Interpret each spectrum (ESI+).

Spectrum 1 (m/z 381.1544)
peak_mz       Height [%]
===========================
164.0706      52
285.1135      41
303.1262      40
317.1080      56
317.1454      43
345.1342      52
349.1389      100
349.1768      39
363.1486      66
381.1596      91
Mass differences fit 2 H2O to 345.1342. No formula scored well. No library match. RT 4.6 min.

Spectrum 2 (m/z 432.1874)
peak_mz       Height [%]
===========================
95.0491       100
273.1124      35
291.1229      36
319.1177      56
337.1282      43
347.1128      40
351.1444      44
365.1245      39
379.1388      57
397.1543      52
Likely formula C19H26O10 ([M+NH4]+, ion C19H30NO10+). (p = 0.89). RT 4.6 min.
Assigned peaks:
  95.0491 C6H7O+
  273.1124 C16H17O4+
  291.1229 C16H19O5+
  319.1177 C17H19O6+
  337.1282 C17H21O7+
  347.1128 C18H19O7+
  351.1444 C18H23O7+
  379.1388 C19H23O8+

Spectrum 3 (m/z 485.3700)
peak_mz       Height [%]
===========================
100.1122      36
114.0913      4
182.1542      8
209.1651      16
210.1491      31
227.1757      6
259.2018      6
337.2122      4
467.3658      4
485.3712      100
Likely formula C25H48N4O5 ([M+H]+, ion C25H49N4O5+). (p = 0.86). RT 4.7 min.
Assigned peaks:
  100.1122 C6H14N+
  114.0913 C6H12NO+
  182.1542 C11H20NO+
  209.1651 C12H21N2O+
  210.1491 C12H20NO2+
  227.1757 C12H23N2O2+
  259.2018 C13H27N2O3+
  485.3712 C25H49N4O5+ precursor

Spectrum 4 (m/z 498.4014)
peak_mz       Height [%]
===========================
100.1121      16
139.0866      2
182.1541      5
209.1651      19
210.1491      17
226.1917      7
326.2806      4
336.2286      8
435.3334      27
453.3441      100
Mass differences fit C2H7N to 453.3441. Low-mass fragments fit 100.1121 C6H14N+. No formula scored well. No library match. RT 4.7 min.

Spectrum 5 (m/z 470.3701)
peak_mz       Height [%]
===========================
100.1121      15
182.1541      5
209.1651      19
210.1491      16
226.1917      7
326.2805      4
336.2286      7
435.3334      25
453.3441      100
Tentatively O=C1CCCCC(=O)NCCCCCCNC(=O)CCCCC(=O)NCCCCCCN1 (C24H44N4O4, [M+NH4]+). Likely class: Lactams. (p = 0.68). RT 4.7 min.
Candidates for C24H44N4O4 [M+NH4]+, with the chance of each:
  O=C1CCCCC(=O)NCCCCCCNC(=O)CCCCC(=O)NCCCCCCN1 0.68
  not listed 0.32
Assigned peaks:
  100.1121 C6H14N+
  182.1541 C11H20NO+
  209.1651 C12H21N2O+
  210.1491 C12H20NO2+
  226.1917 C12H24N3O+
  435.3334 C24H43N4O3+
  453.3441 C24H45N4O4+

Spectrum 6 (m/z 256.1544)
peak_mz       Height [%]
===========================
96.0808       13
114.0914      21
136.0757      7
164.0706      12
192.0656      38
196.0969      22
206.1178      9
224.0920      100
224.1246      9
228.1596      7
Tentative composition C13H22NO4+. This scan alone may not settle the call. Some main peaks are unassigned, so the spectrum may be mixed. RT 4.7 min.

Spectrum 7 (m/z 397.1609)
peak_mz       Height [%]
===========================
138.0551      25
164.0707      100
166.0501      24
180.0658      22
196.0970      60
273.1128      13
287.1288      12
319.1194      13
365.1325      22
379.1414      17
Reads as calcium adduct ion (CaC12H29N4O8+). (p = 0.61). RT 4.8 min.

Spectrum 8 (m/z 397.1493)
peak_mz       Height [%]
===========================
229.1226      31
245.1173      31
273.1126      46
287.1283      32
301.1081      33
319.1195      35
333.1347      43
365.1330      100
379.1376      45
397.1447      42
Likely formula C19H24O9 ([M+H]+, ion C19H25O9+). (p = 0.95). RT 4.8 min.
Assigned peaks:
  229.1226 C15H17O2+
  245.1173 C15H17O3+
  273.1126 C16H17O4+
  287.1283 C17H19O4+
  301.1081 C17H17O5+
  397.1447 C19H25O9+ precursor

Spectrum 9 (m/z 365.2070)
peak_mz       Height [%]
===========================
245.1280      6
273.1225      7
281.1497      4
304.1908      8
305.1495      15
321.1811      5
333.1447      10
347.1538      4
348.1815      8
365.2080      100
The ion is C19H29N2O5+. This scan alone may not settle the call. (p = 0.96). RT 4.8 min.
Assigned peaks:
  245.1280 C14H17N2O2+
  281.1497 C14H21N2O4+
  304.1908 C18H26NO3+
  305.1495 C16H21N2O4+
  321.1811 C17H25N2O4+
  348.1815 C19H26NO5+
  365.2080 C19H29N2O5+ precursor

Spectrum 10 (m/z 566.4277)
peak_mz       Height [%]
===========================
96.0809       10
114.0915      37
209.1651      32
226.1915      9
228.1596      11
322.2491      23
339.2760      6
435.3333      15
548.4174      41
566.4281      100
Tentatively O=C1CCCCCNC(=O)CCCCCNC(=O)CCCCCNC(=O)CCCCCNC(=O)CCCCCN1 (C30H55N5O5, [M+H]+). (p = 0.58). RT 4.9 min.
Candidates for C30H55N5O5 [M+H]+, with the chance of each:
  O=C1CCCCCNC(=O)CCCCCNC(=O)CCCCCNC(=O)CCCCCNC(=O)CCCCCN1 0.58
  not listed 0.42
Assigned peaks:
  96.0809 C6H10N+
  114.0915 C6H12NO+
  209.1651 C12H21N2O+
  226.1915 C12H24N3O+
  228.1596 C12H22NO3+
  322.2491 C18H32N3O2+
  339.2760 C18H35N4O2+
  435.3333 C24H43N4O3+
  548.4174 C30H54N5O4+
  566.4281 C30H56N5O5+ precursor

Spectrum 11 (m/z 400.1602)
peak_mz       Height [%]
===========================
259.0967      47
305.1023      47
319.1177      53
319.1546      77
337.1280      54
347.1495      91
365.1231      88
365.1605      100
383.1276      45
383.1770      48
The ion is C18H26NO9+. (p = 1.00). RT 4.9 min.
Assigned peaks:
  259.0967 C15H15O4+
  305.1023 C16H17O6+
  319.1177 C17H19O6+
  337.1280 C17H21O7+
  365.1231 C18H21O8+

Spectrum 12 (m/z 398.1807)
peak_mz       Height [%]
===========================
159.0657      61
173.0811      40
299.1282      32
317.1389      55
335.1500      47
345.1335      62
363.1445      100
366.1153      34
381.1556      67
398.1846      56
Mass differences fit H2O + NH3 to 363.1445. Ranked ion formulas (unconfirmed): C19H28NO8+ (79% of fragment height). If right, neutral C19H24O8, [M+NH4]+. Assuming C19H28NO8+: main product ions: 381.1556 C19H25O8+, 363.1445 C19H23O7+, 345.1335 C19H21O6+, 335.1500 C18H23O6+, 317.1389 C18H21O5+, 299.1282 C18H19O4+, 173.0811 C8H13O4+, 159.0657 C7H11O4+. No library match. RT 4.9 min.

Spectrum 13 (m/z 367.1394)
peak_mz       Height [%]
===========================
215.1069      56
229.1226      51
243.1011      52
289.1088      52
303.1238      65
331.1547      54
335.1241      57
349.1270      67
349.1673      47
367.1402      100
Likely formula C18H22O8 ([M+H]+, ion C18H23O8+). (p = 0.89). RT 4.9 min.
Assigned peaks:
  215.1069 C14H15O2+
  229.1226 C15H17O2+
  243.1011 C15H15O3+
  303.1238 C17H19O5+
  367.1402 C18H23O8+ precursor

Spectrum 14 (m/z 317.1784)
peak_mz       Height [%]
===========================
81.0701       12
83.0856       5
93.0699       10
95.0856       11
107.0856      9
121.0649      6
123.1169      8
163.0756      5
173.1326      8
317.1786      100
Tentative composition C16H29O4S+. Another ion of the same compound would help confirm this. (p = 0.63). RT 4.9 min.
Assigned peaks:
  81.0701 C6H9+
  83.0856 C6H11+
  93.0699 C7H9+
  95.0856 C7H11+
  107.0856 C8H11+
  121.0649 C8H9O+
  123.1169 C9H15+
  163.0756 C10H11O2+
  173.1326 C13H17+
  317.1786 C16H29O4S+ precursor

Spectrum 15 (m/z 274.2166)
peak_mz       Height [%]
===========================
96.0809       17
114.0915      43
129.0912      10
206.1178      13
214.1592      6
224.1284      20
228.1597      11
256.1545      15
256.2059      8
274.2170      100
Tentative composition C18H28NO+. (p = 0.84). RT 5.0 min.
Assigned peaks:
  96.0809 C6H10N+
  114.0915 C6H12NO+
  214.1592 C15H20N+
  256.2059 C18H26N+
  274.2170 C18H28NO+ precursor

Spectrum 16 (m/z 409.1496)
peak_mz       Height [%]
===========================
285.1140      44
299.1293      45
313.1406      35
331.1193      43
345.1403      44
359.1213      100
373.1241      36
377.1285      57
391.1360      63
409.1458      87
No formula scored well. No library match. RT 5.0 min.

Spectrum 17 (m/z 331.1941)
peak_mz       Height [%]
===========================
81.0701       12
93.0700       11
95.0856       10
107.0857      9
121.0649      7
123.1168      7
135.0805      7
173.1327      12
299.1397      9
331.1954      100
Low-mass fragments fit 173.1327 C13H17+, 123.1168 C9H15+, 121.0649 C8H9O+, 107.0857 C8H11+, 95.0856 C7H11+, 93.0700 C7H9+, 81.0701 C6H9+. Ranked ion formulas (unconfirmed): C17H31O4S+ (90% of fragment height). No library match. RT 5.0 min.

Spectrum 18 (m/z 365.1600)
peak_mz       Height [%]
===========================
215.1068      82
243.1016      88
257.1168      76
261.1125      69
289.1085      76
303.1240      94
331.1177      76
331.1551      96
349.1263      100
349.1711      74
Likely formula C19H24O7 ([M+H]+, ion C19H25O7+). (p = 0.81). RT 5.0 min.
Assigned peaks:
  215.1068 C14H15O2+
  243.1016 C15H15O3+
  257.1168 C16H17O3+
  261.1125 C15H17O4+
  331.1177 C18H19O6+

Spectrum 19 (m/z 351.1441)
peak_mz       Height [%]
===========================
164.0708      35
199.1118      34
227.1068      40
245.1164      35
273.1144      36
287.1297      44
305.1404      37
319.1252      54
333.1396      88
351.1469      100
No formula scored well. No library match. RT 5.1 min.

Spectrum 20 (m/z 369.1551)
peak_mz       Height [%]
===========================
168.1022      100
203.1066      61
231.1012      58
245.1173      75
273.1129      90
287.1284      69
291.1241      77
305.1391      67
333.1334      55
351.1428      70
Likely formula C18H24O8 ([M+H]+, ion C18H25O8+). (p = 0.87). RT 5.1 min.
Assigned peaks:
  203.1066 C13H15O2+
  231.1012 C14H15O3+
  245.1173 C15H17O3+
  273.1129 C16H17O4+
  287.1284 C17H19O4+
  305.1391 C17H21O5+
  333.1334 C18H21O6+

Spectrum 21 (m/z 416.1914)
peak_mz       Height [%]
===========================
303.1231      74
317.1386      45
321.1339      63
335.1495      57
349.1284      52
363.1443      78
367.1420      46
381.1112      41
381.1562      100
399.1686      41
Likely formula C19H26O9 ([M+NH4]+, ion C19H30NO9+). (p = 0.95). RT 5.1 min.
Assigned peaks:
  303.1231 C17H19O5+
  317.1386 C18H21O5+
  321.1339 C17H21O6+
  335.1495 C18H23O6+
  349.1284 C18H21O7+
  363.1443 C19H23O7+

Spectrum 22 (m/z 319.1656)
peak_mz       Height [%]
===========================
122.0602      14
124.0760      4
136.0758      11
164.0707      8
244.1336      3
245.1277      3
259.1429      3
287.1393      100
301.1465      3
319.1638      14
Likely formula C17H22N2O4 ([M+H]+, ion C17H23N2O4+). (p = 0.86). RT 5.1 min.
Assigned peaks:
  122.0602 C7H8NO+
  124.0760 C7H10NO+
  136.0758 C8H10NO+
  164.0707 C9H10NO2+
  287.1393 C16H19N2O3+
  319.1638 C17H23N2O4+ precursor

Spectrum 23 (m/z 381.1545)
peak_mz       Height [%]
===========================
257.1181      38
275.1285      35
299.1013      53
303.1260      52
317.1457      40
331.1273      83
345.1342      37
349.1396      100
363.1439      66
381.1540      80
Likely formula C19H24O8 ([M+H]+, ion C19H25O8+). RT 5.2 min.

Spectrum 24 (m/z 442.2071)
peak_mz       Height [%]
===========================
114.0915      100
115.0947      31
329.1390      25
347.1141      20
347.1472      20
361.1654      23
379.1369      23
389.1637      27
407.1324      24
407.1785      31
The ion is C21H32NO9+. This scan alone may not settle the call. RT 5.3 min.

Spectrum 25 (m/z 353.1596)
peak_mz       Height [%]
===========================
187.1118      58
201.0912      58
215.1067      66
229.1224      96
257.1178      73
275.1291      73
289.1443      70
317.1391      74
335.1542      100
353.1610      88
Likely formula C18H24O7 ([M+H]+, ion C18H25O7+). (p = 0.91). RT 5.3 min.
Assigned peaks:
  187.1118 C13H15O+
  201.0912 C13H13O2+
  215.1067 C14H15O2+
  229.1224 C15H17O2+
  257.1178 C16H17O3+
  289.1443 C17H21O4+
  317.1391 C18H21O5+
  353.1610 C18H25O7+ precursor

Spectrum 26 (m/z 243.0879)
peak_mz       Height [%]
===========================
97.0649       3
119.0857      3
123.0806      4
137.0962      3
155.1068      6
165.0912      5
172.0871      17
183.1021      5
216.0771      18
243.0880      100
Likely lumichrome, Cc1cc2nc3[nH]c(=O)[nH]c(=O)c3nc2cc1C or a close isomer (C12H10N4O2, [M+H]+). RT 5.3 min.

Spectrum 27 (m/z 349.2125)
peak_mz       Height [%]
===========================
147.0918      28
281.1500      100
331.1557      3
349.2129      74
Tentative composition C19H29N2O4+. (p = 0.58). RT 5.3 min.
Assigned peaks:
  147.0918 C9H11N2+
  281.1500 C14H21N2O4+
  349.2129 C19H29N2O4+ precursor

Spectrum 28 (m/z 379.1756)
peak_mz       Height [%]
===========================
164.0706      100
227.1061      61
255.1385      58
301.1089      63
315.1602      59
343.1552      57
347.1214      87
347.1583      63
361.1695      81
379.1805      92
Likely formula C20H26O7 ([M+H]+, ion C20H27O7+). This scan alone may not settle the call. (p = 0.91). RT 5.4 min.
Assigned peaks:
  227.1061 C15H15O2+
  255.1385 C17H19O2+
  315.1602 C19H23O4+
  343.1552 C20H23O5+

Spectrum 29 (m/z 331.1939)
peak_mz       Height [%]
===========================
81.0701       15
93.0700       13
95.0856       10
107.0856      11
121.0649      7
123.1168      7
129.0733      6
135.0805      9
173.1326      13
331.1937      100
Ranked ion formulas (unconfirmed): C17H31O4S+ (100% of fragment height). If right, neutral C17H30O4S, [M+H]+. Assuming C17H31O4S+: main product ions: 173.1326 C13H17+, 135.0805 C9H11O+, 129.0733 C7H13S+, 123.1168 C9H15+, 121.0649 C8H9O+, 107.0856 C8H11+, 95.0856 C7H11+, 93.0700 C7H9+, 81.0701 C6H9+. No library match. RT 5.4 min.

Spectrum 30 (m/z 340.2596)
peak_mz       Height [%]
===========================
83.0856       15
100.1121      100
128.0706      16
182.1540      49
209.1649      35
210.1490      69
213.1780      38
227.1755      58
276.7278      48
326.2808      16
Tentative composition C18H34N3O3+. (p = 0.50). RT 5.5 min.
Assigned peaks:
  83.0856 C6H11+
  100.1121 C6H14N+
  128.0706 C6H10NO2+
  182.1540 C11H20NO+
  209.1649 C12H21N2O+
  210.1490 C12H20NO2+
  227.1755 C12H23N2O2+

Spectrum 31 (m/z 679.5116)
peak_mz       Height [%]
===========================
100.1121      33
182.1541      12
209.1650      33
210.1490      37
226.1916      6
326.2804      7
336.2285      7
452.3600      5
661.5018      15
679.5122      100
[M+H]+ of C36H66N6O6; a weak lead is O=C1CCCCC(=O)NCCCCCCNC(=O)CCCCC(=O)NCCCCCCNC(=O)CCCCC(=O)NCCCCCCN1 or something close to it. Likely class: Lactams. (p = 0.51). RT 5.5 min.
Candidates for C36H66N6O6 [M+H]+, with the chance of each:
  O=C1CCCCC(=O)NCCCCCCNC(=O)CCCCC(=O)NCCCCCCNC(=O)CCCCC(=O)NCCCCCCN1 0.35
  not listed 0.65
Assigned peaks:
  100.1121 C6H14N+
  182.1541 C11H20NO+
  209.1650 C12H21N2O+
  210.1490 C12H20NO2+
  226.1916 C12H24N3O+
  326.2804 C18H36N3O2+
  336.2285 C18H30N3O3+
  452.3600 C24H46N5O3+
  661.5018 C36H65N6O5+
  679.5122 C36H67N6O6+ precursor

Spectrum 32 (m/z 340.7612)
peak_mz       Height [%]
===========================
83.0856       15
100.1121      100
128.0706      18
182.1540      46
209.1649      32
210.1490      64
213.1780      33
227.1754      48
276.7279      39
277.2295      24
Low-mass fragments fit 128.0706 C6H10NO2+, 100.1121 C6H14N+, 83.0856 C6H11+. No formula scored well. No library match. RT 5.5 min.

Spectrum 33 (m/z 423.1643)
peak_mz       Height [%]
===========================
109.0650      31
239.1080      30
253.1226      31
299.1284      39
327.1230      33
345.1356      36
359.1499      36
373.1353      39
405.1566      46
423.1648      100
Likely formula C21H26O9 ([M+H]+, ion C21H27O9+). (p = 0.87). RT 5.5 min.
Assigned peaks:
  109.0650 C7H9O+
  253.1226 C17H17O2+
  299.1284 C18H19O4+
  327.1230 C19H19O5+
  359.1499 C20H23O6+
  423.1648 C21H27O9+ precursor

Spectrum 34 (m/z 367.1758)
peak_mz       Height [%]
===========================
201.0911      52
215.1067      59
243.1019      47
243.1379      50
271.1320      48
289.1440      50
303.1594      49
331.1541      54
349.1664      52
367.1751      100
Likely formula C19H26O7 ([M+H]+, ion C19H27O7+). (p = 0.85). RT 5.6 min.
Assigned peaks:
  201.0911 C13H13O2+
  215.1067 C14H15O2+
  243.1379 C16H19O2+
  271.1320 C17H19O3+
  289.1440 C17H21O4+
  303.1594 C18H23O4+
  331.1541 C19H23O5+
  367.1751 C19H27O7+ precursor

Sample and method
Source given for the study: environmental samples
Mass spectrometer: Q Exactive
Extract: solid phase extraction (PPL), methanol
Material: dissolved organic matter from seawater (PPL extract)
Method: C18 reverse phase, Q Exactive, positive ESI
Study: Lab ETNP 2017 and 2018
Repository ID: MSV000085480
